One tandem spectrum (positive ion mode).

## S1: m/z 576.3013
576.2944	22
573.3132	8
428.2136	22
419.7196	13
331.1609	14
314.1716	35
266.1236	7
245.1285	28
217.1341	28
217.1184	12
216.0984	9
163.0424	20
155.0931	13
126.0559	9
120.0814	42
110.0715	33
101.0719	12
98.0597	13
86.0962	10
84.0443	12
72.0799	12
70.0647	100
Tentative composition C23H42N7O10+. This spectrum alone may not be enough to confirm it. Confidence 0.56. Eluted at 6.6 min.
Assigned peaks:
  m/z 70.0647 C4H8N+
  m/z 72.0799 C4H10N+
  m/z 84.0443 C4H6NO+
  m/z 86.0962 C5H12N+
  m/z 98.0597 C5H8NO+
  m/z 101.0719 C4H9N2O+
  m/z 110.0715 C5H8N3+
  m/z 120.0814 C8H10N+
  m/z 126.0559 C6H8NO2+
  m/z 155.0931 C6H11N4O+
  m/z 217.1184 C9H17N2O4+
  m/z 217.1341 C13H17N2O+
  m/z 245.1285 C14H17N2O2+
  m/z 266.1236 C10H20NO7+
  m/z 428.2136 C18H30N5O7+
  m/z 576.2944 precursor

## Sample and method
Organism or sample type: Pseudomonas aeruginosa
Instrument: timsTOF Pro
Preparation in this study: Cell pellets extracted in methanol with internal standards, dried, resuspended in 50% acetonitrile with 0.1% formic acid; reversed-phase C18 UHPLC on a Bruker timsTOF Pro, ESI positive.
This injection: extract: methanol; medium: LB medium; method: reversed-phase C18 LC-MS, ESI positive, timsTOF Pro; material: bacterial cell pellet; time: grown to OD600 about 2; strain: isolate Psae1439
Dataset: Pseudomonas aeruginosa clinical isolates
Keywords: Pseudomonas aeruginosa
